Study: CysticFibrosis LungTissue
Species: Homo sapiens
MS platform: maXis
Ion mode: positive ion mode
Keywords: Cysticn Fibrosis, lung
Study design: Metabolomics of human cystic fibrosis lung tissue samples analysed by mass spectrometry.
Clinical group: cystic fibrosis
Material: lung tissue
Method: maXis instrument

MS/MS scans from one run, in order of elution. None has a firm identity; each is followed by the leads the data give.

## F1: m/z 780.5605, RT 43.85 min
Intense (>20%): 184.074 | Moderate (5-20%): 63.081	77.078	107.087 [C8H11+]	146.984 [C4H4O4P+]	184.110 [C6H19NO3P+]	185.074	186.077	392.296	776.483	780.560 [precursor]
Result: C44H79NO8P+; most likely C44H78NO8P as [M+H]+. No structure assigned. Likely class: Glycerophospholipids. Confidence 0.93.

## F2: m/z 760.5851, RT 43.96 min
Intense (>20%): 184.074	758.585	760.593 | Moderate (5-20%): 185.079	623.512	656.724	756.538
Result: Probably PC 34:1, C42H82NO8P, as [M+H]+. Confidence 0.82.

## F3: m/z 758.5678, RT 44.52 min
Intense (>20%): 146.982	184.074	756.559	758.576 [precursor] | Moderate (5-20%): 185.077	239.237 [C16H31O+]	441.236	552.490	557.377	573.476	574.484 [C36H64NO4+]	576.507 [C33H71NO4P+]	754.506	754.555	755.512	755.569
Result: C42H81NO8P+; most likely C42H80NO8P as [M+H]+. No structure assigned. Likely class: Glycerophospholipids. Confidence 0.92.

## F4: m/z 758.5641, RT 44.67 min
Intense (>20%): 184.073 [C5H15NO4P+]	756.534 | Moderate (5-20%): 146.983 [C4H4O4P+]	180.926	185.085	186.081	535.399	686.719	697.446	754.523	755.523	758.568 [precursor] | Faint (<5%): 551.493	685.683
Result: C42H81NO8P+; most likely C42H80NO8P as [M+H]+. No structure assigned. Confidence 0.88.

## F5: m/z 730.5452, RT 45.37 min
Intense (>20%): 184.073 [C5H15NO4P+] | Moderate (5-20%): 185.075	727.463	728.464 | Faint (<5%): 104.105	124.999 [C2H6O4P+]	166.064	338.293	589.563	728.529
Result: C40H77NO8P+; most likely C40H76NO8P as [M+H]+. No structure assigned. Likely class: Glycerophospholipids. A better scan would help confirm this. Confidence 0.85.

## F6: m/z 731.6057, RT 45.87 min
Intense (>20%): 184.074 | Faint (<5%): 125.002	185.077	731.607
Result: Ion formula C41H84N2O6P+; adduct and structure open. Likely class: Sphingolipids. A better scan would help confirm this. Confidence 0.96.

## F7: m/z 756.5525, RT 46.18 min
Intense (>20%): 146.983	184.073	551.500	756.552 [precursor] | Moderate (5-20%): 95.081	125.001	185.079	239.236 [C16H31O+]	361.277	478.331	573.482	574.478	697.449	697.485 [C37H71NaO8P+ (C3H9N lost)]	752.567	753.571	754.555 | Faint (<5%): 441.247	496.326	552.505	570.526	575.502	699.481	725.557
Result: Ion formula probably C40H80NNaO8P+. A better scan would help confirm this. Confidence 0.70.

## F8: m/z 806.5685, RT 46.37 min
Intense (>20%): 184.074	806.576 [precursor] | Moderate (5-20%): 146.980	185.077	749.510 [C43H74O8P+ (C3H7N lost)] | Faint (<5%): 186.079	479.325	601.501	603.532	623.481	624.524	625.525	626.548	626.592	627.529	756.560
Result: C46H81NO8P+; most likely C46H80NO8P as [M+H]+. No structure assigned. A better scan would help confirm this. Confidence 0.86.

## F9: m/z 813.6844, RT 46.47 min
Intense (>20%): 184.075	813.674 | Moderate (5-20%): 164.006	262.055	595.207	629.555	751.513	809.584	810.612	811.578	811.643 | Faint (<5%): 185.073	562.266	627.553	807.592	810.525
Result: Probably SM 42:2;O2, C47H93N2O6P, as [M+H]+. Confidence 0.78.

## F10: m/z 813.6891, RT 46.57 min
Intense (>20%): 184.074	813.688 [precursor] | Moderate (5-20%): 146.980	185.081	186.069	546.342	606.544	626.522	628.544 [C37H75NO4P+]	810.588	811.603	811.661 | Faint (<5%): 104.112	125.005	150.127	207.992	478.327	809.562	809.618	810.429
Result: C47H94N2O6P+; most likely C47H93N2O6P as [M+H]+. No structure assigned. Likely class: Sphingolipids. Confidence 0.90.

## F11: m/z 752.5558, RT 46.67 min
Intense (>20%): 146.980	184.075	361.277	546.349	551.503 [C35H67O4+]	573.484	752.548 | Moderate (5-20%): 104.107 [C5H14NO+]	121.100 [C9H13+]	124.999 [C2H6O4P+]	185.130	203.182 [C15H23+]	294.326	295.309	307.290	392.299	441.252	442.240 [C22H37NO6P+]	478.359	487.278 [C25H44O7P+]	547.371 [C29H56O7P+]	551.578 [C37H75O2+]	552.510 [C38H66NO+]	571.524	574.480	611.510	611.565	614.309	615.344	670.732	697.480	748.526	748.595	750.487	750.571	750.985
Result: Ion formula probably C43H79NO7P+. A better scan would help confirm this. Confidence 0.70.

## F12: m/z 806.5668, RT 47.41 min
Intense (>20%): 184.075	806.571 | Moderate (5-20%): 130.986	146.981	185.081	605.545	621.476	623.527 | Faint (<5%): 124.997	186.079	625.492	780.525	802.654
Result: C46H81NO8P+; most likely C46H80NO8P as [M+H]+. No structure assigned. Likely class: Glycerophospholipids. Confidence 0.90.

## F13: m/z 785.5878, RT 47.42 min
Intense (>20%): 184.073 [C5H15NO4P+] | Moderate (5-20%): 146.972	146.992	185.076	756.558 [C42H79NO8P+ (CH3N lost)]	781.535	782.557	783.558	785.597 | Faint (<5%): 95.927	98.983	124.992	148.984	173.215	186.090	312.219	522.358 [C26H53NO7P+]	579.544	597.484	598.499	599.505	601.499	603.547	605.529	697.435	723.477	724.506	745.487	757.548 [C41H78N2O8P+ (C2H4 lost)]	780.523
Result: Ion formula probably C43H82N2O8P+. Confidence 0.58.

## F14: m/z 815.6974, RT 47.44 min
Intense (>20%): 184.073 [C5H15NO4P+]	813.691 | Moderate (5-20%): 146.978	150.122	185.078	811.611	812.609	813.522	815.708 [precursor] | Faint (<5%): 262.049	627.534	674.521	812.516	813.803
Result: C47H96N2O6P+; most likely C47H95N2O6P as [M+H]+. No structure assigned. A better scan would help confirm this. Confidence 0.80.

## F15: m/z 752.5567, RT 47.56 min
Intense (>20%): 146.981	184.073 [C5H15NO4P+]	184.103	392.298	551.508 [C35H67O4+]	573.480 | Moderate (5-20%): 135.108	161.117 [C8H17O3+]	193.157 [C13H21O+]	221.226 [C16H29+]	239.241	307.285	361.276 [C23H37O3+]	415.229 [C21H36O6P+]	419.276	441.242 [C23H38O6P+]	552.505	570.529 [C38H68NO2+]	574.495	575.486	597.476	609.517	611.530	613.548	697.453	697.486	697.555 [C41H78O6P+ (C2HNO lost)]	698.490	709.376	719.962	725.576	734.577	748.562	749.530	750.547
Result: Ion formula probably C43H79NO7P+. Confidence 0.58.
